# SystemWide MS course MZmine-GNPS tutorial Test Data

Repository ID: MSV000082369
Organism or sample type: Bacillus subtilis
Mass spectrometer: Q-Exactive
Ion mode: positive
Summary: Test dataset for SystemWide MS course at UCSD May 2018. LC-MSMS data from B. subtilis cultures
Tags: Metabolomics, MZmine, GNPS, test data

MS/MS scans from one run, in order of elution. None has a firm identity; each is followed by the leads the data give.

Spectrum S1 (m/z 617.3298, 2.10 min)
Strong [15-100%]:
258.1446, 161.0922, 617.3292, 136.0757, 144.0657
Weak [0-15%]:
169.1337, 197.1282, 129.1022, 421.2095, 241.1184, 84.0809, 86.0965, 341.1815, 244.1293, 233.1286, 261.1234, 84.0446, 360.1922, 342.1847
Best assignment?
Best ion formula, uncertain: C30H45N6O8+. This ion alone may not settle the call. Estimated probability 0.54.
Peak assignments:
  84.0446 C4H6NO+
  84.0809 C5H10N+
  86.0965 C5H12N+
  129.1022 C6H13N2O+
  136.0757 C8H10NO+
  144.0657 C6H10NO3+
  161.0922 C6H13N2O3+
  169.1337 C9H17N2O+
  197.1282 C10H17N2O2+
  233.1286 C13H17N2O2+
  241.1184 C11H17N2O4+
  244.1293 C10H18N3O4+
  258.1446 C11H20N3O4+
  261.1234 C14H17N2O3+
  341.1815 C15H25N4O5+
  617.3292 C30H45N6O8+ (precursor)

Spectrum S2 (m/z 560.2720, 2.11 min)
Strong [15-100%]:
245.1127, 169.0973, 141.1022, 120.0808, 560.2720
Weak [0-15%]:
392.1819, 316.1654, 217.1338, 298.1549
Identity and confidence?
[M+H]+ of C27H37N5O8; probably CC(N)C(=O)N1CCCC1C(=O)NC(Cc1ccccc1)C(=O)N1CCCC1C(=O)NC(CCC(=O)O)C(=O)O or a near isomer. Class: Polypeptides. Estimated probability 0.77.
Structure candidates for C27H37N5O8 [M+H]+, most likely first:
  CC(N)C(=O)N1CCCC1C(=O)NC(Cc1ccccc1)C(=O)N1CCCC1C(=O)NC(CCC(=O)O)C(=O)O, p=0.77
  not listed, p=0.23
Peak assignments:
  120.0808 C8H10N+
  141.1022 C7H13N2O+
  169.0973 C8H13N2O2+
  217.1338 C13H17N2O+
  245.1127 C10H17N2O5+
  316.1654 C17H22N3O3+
  392.1819 C19H26N3O6+
  560.2720 C27H38N5O8+ (precursor)

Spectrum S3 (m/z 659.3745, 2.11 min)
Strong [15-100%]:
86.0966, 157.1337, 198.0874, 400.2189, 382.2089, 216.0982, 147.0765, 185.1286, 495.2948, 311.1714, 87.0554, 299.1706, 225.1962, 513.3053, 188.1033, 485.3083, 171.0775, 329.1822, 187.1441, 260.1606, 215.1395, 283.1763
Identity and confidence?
Small ions: 157.1337 C8H17N2O+, 147.0765 C5H11N2O3+, 87.0554 C3H7N2O+, 86.0966 C5H12N+. Often a marker: 86.0966 (leucine or isoleucine immonium); isomers are possible. Formula candidates: C31H52N6NaO8+ (100% of fragment height).

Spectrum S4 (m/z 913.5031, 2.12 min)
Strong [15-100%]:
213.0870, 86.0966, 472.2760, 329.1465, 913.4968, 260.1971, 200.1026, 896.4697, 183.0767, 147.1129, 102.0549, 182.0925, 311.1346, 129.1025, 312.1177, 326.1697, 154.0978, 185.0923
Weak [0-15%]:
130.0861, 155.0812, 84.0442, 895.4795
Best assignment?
Small ions: 155.0812 C7H11N2O2+, 154.0978 C7H12N3O+, 147.1129 C6H15N2O2+, 130.0861 C6H12NO2+, 129.1025 C6H13N2O+, 102.0549 C4H8NO2+, 86.0966 C5H12N+, 84.0442 C4H6NO+. Often a marker: 86.0966 (leucine or isoleucine immonium); isomers are possible.

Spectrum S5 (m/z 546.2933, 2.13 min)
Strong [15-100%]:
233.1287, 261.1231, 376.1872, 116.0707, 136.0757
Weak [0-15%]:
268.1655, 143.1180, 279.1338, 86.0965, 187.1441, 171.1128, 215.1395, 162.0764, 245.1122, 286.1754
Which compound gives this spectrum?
Tentatively CC(N)C(=O)NC(C(=O)N1CCCC1C(=O)NC(Cc1ccc(O)cc1)C(=O)N1CCCC1C(=O)O)C(C)C or a related isomer (C27H39N5O7, [M+H]+). Estimated probability 0.61.
Structure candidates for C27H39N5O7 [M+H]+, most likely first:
  CC(N)C(=O)NC(C(=O)N1CCCC1C(=O)NC(Cc1ccc(O)cc1)C(=O)N1CCCC1C(=O)O)C(C)C, p=0.61
  not listed, p=0.39
Peak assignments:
  86.0965 C5H12N+
  116.0707 C5H10NO2+
  136.0757 C8H10NO+
  143.1180 C7H15N2O+
  162.0764 C6H12NO4+
  171.1128 C8H15N2O2+
  187.1441 C9H19N2O2+
  215.1395 C10H19N2O3+
  233.1287 C13H17N2O2+
  261.1231 C14H17N2O3+
  268.1655 C13H22N3O3+
  279.1338 C14H19N2O4+
  376.1872 C19H26N3O5+

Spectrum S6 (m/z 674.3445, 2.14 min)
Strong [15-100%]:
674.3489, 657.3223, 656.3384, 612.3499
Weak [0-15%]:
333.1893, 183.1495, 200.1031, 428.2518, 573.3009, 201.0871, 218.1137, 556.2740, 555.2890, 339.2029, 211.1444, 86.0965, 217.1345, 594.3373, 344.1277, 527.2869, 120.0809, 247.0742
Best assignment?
Small ions: 120.0809 C8H10N+, 86.0965 C5H12N+. Often a marker: 120.0809 (phenylalanine immonium), 86.0965 (leucine or isoleucine immonium); isomers are possible.

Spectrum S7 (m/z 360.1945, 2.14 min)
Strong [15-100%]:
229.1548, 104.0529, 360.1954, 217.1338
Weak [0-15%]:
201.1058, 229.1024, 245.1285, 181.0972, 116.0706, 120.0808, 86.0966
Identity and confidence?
Ion C16H30N3O4S+, likely [M+H]+ of C16H29N3O4S; structure open. Estimated probability 0.94.
Structure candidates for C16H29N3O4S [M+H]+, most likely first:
  Met-Pro-Ile, CCC(C)C(NC(=O)C1CCCN1C(=O)C(N)CCSC)C(=O)O, p=0.26
  Met-Pro-Leu, CSCCC(N)C(=O)N1CCCC1C(=O)NC(CC(C)C)C(=O)O, p=0.21
  not listed, p=0.53
Peak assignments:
  104.0529 C4H10NS+
  116.0706 C5H10NO2+
  120.0808 C8H10N+
  181.0972 C9H13N2O2+
  201.1058 C9H17N2OS+
  217.1338 C13H17N2O+
  229.1548 C11H21N2O3+
  245.1285 C14H17N2O2+
  360.1954 C16H30N3O4S+ (precursor)

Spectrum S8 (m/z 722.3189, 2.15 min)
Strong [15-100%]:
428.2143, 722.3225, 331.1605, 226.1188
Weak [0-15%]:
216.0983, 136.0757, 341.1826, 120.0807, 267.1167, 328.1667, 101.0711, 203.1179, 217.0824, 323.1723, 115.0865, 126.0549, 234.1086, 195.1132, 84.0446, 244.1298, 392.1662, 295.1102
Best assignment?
Best ion formula, uncertain: C32H48N7O10S+. Estimated probability 0.67.
Structure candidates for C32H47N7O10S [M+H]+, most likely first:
  CS(=O)CCC(N)C(=O)NC(Cc1ccccc1)C(=O)N1CCCC1C(=O)N1CCCC1C(=O)NC(CCC(N)=O)C(=O)NC(CO)C(=O)O (in silico), p=0.10
  not listed, p=0.90
Peak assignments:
  84.0446 C4H6NO+
  101.0711 C4H9N2O+
  115.0865 C5H11N2O+
  120.0807 C8H10N+
  126.0549 C6H8NO2+
  136.0757 C8H10NO+
  195.1132 C10H15N2O2+
  203.1179 C12H15N2O+
  226.1188 C10H16N3O3+
  234.1086 C8H16N3O5+
  323.1723 C15H23N4O4+
  341.1826 C15H25N4O5+
  428.2143 C18H30N5O7+
  722.3225 C32H48N7O10S+ (precursor)

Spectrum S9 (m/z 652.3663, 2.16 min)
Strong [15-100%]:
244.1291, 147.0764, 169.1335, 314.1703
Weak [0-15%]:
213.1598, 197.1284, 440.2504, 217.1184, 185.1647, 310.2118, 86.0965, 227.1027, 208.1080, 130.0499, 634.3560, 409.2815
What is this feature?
Ion C30H50N7O9+, likely [M+H]+ of C30H49N7O9; structure open. Estimated probability 0.90.
Peak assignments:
  86.0965 C5H12N+
  130.0499 C5H8NO3+
  147.0764 C5H11N2O3+
  169.1335 C9H17N2O+
  185.1647 C10H21N2O+
  197.1284 C10H17N2O2+
  208.1080 C10H14N3O2+
  213.1598 C11H21N2O2+
  217.1184 C9H17N2O4+
  227.1027 C10H15N2O4+
  244.1291 C10H18N3O4+
  310.2118 C16H28N3O3+
  314.1703 C14H24N3O5+
  440.2504 C20H34N5O6+

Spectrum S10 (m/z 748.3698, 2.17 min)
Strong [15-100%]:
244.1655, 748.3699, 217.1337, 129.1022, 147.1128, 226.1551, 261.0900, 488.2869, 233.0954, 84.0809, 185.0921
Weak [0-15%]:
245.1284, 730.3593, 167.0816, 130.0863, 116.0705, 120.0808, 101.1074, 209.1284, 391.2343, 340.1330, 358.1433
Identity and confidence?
[M+H]+ of C35H53N7O9S; probably CSCCC(NC(=O)C(N)CCC(=O)O)C(=O)N1CCCC1C(=O)NC(Cc1ccccc1)C(=O)N1CCCC1C(=O)NC(CCCCN)C(=O)O or a near isomer. Estimated probability 0.78.
Structure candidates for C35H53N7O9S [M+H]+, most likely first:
  CSCCC(NC(=O)C(N)CCC(=O)O)C(=O)N1CCCC1C(=O)NC(Cc1ccccc1)C(=O)N1CCCC1C(=O)NC(CCCCN)C(=O)O, p=0.78
  not listed, p=0.22
Peak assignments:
  84.0809 C5H10N+
  101.1074 C5H13N2+
  116.0705 C5H10NO2+
  120.0808 C8H10N+
  129.1022 C6H13N2O+
  130.0863 C6H12NO2+
  147.1128 C6H15N2O2+
  167.0816 C8H11N2O2+
  185.0921 C8H13N2O3+
  209.1284 C11H17N2O2+
  217.1337 C13H17N2O+
  226.1551 C11H20N3O2+
  244.1655 C11H22N3O3+
  245.1284 C14H17N2O2+
  261.0900 C10H17N2O4S+
  730.3593 C35H52N7O8S+
  748.3699 C35H54N7O9S+ (precursor)

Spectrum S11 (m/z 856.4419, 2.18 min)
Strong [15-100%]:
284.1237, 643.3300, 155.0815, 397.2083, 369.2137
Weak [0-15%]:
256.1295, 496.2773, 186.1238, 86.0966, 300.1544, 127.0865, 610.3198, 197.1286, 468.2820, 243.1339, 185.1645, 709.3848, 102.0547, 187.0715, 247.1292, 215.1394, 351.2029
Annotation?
Ion C37H62N9O14+, likely [M+H]+ of C37H61N9O14; structure open. Class: Carboxylic acids and derivatives. Estimated probability 0.81.
Peak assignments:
  86.0966 C5H12N+
  102.0547 C4H8NO2+
  127.0865 C6H11N2O+
  155.0815 C7H11N2O2+
  185.1645 C10H21N2O+
  186.1238 C8H16N3O2+
  187.0715 C7H11N2O4+
  197.1286 C10H17N2O2+
  243.1339 C11H19N2O4+
  247.1292 C10H19N2O5+
  256.1295 C11H18N3O4+
  284.1237 C12H18N3O5+
  643.3300 C28H47N6O11+
  709.3848 C31H57N4O14+

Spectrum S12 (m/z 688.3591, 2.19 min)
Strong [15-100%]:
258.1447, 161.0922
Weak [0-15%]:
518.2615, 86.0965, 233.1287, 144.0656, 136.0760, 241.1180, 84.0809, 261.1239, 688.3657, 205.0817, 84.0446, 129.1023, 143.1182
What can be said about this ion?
Small ions: 161.0922 C6H13N2O3+, 144.0656 C6H10NO3+, 136.0760 C8H10NO+, 86.0965 C5H12N+, 84.0809 C5H10N+. Formula candidates: C39H50N3O8+ (100% of fragment height).

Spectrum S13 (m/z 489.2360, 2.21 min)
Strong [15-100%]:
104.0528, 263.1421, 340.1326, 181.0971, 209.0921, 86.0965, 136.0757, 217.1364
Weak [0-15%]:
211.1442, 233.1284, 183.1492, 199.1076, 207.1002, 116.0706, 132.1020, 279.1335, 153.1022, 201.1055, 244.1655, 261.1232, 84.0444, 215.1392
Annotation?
Ion C21H37N4O7S+, likely [M+H]+ of C21H36N4O7S; structure open. A better scan would help confirm this. Estimated probability 0.70.
Peak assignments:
  84.0444 C4H6NO+
  86.0965 C5H12N+
  104.0528 C4H10NS+
  116.0706 C5H10NO2+
  132.1020 C6H14NO2+
  136.0757 C8H10NO+
  153.1022 C8H13N2O+
  181.0971 C9H13N2O2+
  183.1492 C10H19N2O+
  199.1076 C9H15N2O3+
  201.1055 C9H17N2OS+
  209.0921 C10H13N2O3+
  211.1442 C11H19N2O2+
  215.1392 C10H19N2O3+
  217.1364 C10H21N2OS+
  233.1284 C13H17N2O2+
  244.1655 C11H22N3O3+
  261.1232 C14H17N2O3+
  263.1421 C11H23N2O3S+
  279.1335 C14H19N2O4+
  340.1326 C15H22N3O4S+

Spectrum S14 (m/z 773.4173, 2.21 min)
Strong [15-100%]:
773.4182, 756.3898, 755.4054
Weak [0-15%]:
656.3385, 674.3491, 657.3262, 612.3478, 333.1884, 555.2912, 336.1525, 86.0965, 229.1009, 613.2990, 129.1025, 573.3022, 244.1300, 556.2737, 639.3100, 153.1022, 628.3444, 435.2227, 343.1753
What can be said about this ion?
Neutral losses: NH3 to 756.3898, H2O to 755.4054. Small ions: 129.1025 C6H13N2O+, 86.0965 C5H12N+.

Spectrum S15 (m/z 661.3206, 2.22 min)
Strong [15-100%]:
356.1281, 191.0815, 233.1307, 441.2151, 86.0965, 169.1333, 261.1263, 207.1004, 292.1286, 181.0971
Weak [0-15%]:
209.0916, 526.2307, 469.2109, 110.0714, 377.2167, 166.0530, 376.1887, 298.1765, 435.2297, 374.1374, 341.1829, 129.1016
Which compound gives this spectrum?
Small ions: 169.1333 C9H17N2O+, 110.0714 C5H8N3+, 86.0965 C5H12N+. Often a marker: 86.0965 (leucine or isoleucine immonium); isomers are possible. Formula candidates: C29H50N4O11P+ (100% of fragment height).

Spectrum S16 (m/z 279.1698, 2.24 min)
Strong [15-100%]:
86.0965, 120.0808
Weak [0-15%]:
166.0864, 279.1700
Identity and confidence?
Tentatively H-Leu-Phe-OH, CC(C)CC(N)C(=O)NC(Cc1ccccc1)C(=O)O or a related isomer (C15H22N2O3, [M+H]+). Class: Carboxylic acids and derivatives. Estimated probability 0.53.
Structure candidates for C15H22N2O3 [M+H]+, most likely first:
  H-Leu-Phe-OH, CC(C)CC(N)C(=O)NC(Cc1ccccc1)C(=O)O, p=0.53
  H-Ile-Phe, CCC(C)C(N)C(=O)NC(Cc1ccccc1)C(=O)O, p=0.06
  not listed, p=0.41
Peak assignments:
  86.0965 C5H12N+
  120.0808 C8H10N+
  166.0864 C9H12NO2+
  279.1700 C15H23N2O3+ (precursor)

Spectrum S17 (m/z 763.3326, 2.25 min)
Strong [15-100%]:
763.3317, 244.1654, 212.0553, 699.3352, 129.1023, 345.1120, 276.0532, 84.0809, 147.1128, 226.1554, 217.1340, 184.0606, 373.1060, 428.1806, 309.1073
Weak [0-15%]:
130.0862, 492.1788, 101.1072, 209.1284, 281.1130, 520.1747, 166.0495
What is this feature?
Best ion formula, uncertain: C35H51N6O11S+. Estimated probability 0.67.
Peak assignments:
  84.0809 C5H10N+
  101.1072 C5H13N2+
  129.1023 C6H13N2O+
  130.0862 C6H12NO2+
  147.1128 C6H15N2O2+
  166.0495 C8H8NO3+
  184.0606 C8H10NO4+
  209.1284 C11H17N2O2+
  212.0553 C9H10NO5+
  217.1340 C13H17N2O+
  226.1554 C11H20N3O2+
  244.1654 C11H22N3O3+
  276.0532 C10H14NO6S+
  281.1130 C13H17N2O5+
  309.1073 C14H17N2O6+
  520.1747 C24H30N3O8S+
  699.3352 C34H47N6O10+
  763.3317 C35H51N6O11S+ (precursor)

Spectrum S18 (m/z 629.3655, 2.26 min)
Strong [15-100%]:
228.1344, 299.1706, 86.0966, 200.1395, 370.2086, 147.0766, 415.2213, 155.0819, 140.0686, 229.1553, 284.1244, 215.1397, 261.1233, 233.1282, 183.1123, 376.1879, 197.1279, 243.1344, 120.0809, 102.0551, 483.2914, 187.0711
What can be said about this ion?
Small ions: 155.0819 C7H11N2O2+, 147.0766 C5H11N2O3+, 120.0809 C8H10N+, 102.0551 C4H8NO2+, 86.0966 C5H12N+. Often a marker: 120.0809 (phenylalanine immonium), 86.0966 (leucine or isoleucine immonium); isomers are possible. Formula candidates: C32H49N6O7+ (95% of fragment height).

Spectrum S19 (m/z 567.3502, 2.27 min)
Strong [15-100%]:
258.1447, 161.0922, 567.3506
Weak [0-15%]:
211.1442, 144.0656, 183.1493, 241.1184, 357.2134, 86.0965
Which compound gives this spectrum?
Formula candidates: C27H47N6O7+ (100% of fragment height). The first would be C27H46N6O7 as [M+H]+. If C27H47N6O7+: main product ions: 258.1447 C11H20N3O4+, 241.1184 C11H17N2O4+, 211.1442 C11H19N2O2+, 183.1493 C10H19N2O+, 161.0922 C6H13N2O3+, 144.0656 C6H10NO3+.

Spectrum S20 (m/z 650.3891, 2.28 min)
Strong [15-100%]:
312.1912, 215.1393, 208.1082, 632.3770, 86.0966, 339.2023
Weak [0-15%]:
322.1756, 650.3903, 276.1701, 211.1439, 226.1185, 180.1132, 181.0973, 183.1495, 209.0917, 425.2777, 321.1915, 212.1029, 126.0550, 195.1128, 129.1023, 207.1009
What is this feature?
Small ions: 86.0966 C5H12N+. Often a marker: 86.0966 (leucine or isoleucine immonium); isomers are possible.

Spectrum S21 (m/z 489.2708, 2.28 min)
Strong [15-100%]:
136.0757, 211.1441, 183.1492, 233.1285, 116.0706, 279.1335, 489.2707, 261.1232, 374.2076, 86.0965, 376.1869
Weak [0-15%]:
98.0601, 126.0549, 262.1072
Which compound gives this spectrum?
Tentatively CC(C)CC(N)C(=O)N1CCCC1C(=O)NC(Cc1ccc(O)cc1)C(=O)N1CCCC1C(=O)O or a related isomer (C25H36N4O6, [M+H]+). Class: Polypeptides. Estimated probability 0.52.
Structure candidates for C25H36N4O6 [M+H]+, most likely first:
  CC(C)CC(N)C(=O)N1CCCC1C(=O)NC(Cc1ccc(O)cc1)C(=O)N1CCCC1C(=O)O, p=0.34
  CCC(C)C(N)C(=O)N1CCCC1C(=O)NC(Cc1ccc(O)cc1)C(=O)N1CCCC1C(=O)O (in silico), p=0.06
  not listed, p=0.60
Peak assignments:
  86.0965 C5H12N+
  98.0601 C5H8NO+
  116.0706 C5H10NO2+
  126.0549 C6H8NO2+
  136.0757 C8H10NO+
  183.1492 C10H19N2O+
  211.1441 C11H19N2O2+
  233.1285 C13H17N2O2+
  261.1232 C14H17N2O3+
  279.1335 C14H19N2O4+
  374.2076 C20H28N3O4+
  376.1869 C19H26N3O5+
  489.2707 C25H37N4O6+ (precursor)

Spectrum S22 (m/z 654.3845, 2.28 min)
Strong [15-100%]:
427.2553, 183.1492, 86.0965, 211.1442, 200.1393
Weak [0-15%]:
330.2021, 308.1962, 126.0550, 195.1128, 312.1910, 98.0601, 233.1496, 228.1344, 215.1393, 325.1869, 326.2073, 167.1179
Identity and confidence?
Tentatively CCC(C)C(NC(=O)C(N)CC(N)=O)C(=O)N1CCCC1C(=O)N1CCCC1C(=O)NC(CC(C)C)C(=O)NC(C(=O)O)C(C)O or a related isomer (C30H51N7O9, [M+H]+). Class: Polypeptides. Estimated probability 0.51.
Structure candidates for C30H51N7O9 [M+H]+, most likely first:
  CCC(C)C(NC(=O)C(N)CC(N)=O)C(=O)N1CCCC1C(=O)N1CCCC1C(=O)NC(CC(C)C)C(=O)NC(C(=O)O)C(C)O, p=0.51
  CC(C)CC(NC(=O)C1CCCN1C(=O)C1CCCN1C(=O)C(CC(C)C)NC(=O)C(N)CC(N)=O)C(=O)NC(C(=O)O)C(C)O, p=0.06
  CCC(C)C(NC(=O)C1CCCN1C(=O)C1CCCN1C(=O)C(NC(=O)C(N)CC(N)=O)C(C)CC)C(=O)NC(C(=O)O)C(C)O (in silico), p=0.03
  not listed, p=0.40
Peak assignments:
  86.0965 C5H12N+
  98.0601 C5H8NO+
  126.0550 C6H8NO2+
  183.1492 C10H19N2O+
  195.1128 C10H15N2O2+
  200.1393 C9H18N3O2+
  211.1442 C11H19N2O2+
  215.1393 C10H19N2O3+
  228.1344 C10H18N3O3+
  233.1496 C10H21N2O4+
  308.1962 C16H26N3O3+
  312.1910 C15H26N3O4+
  330.2021 C15H28N3O5+
  427.2553 C20H35N4O6+
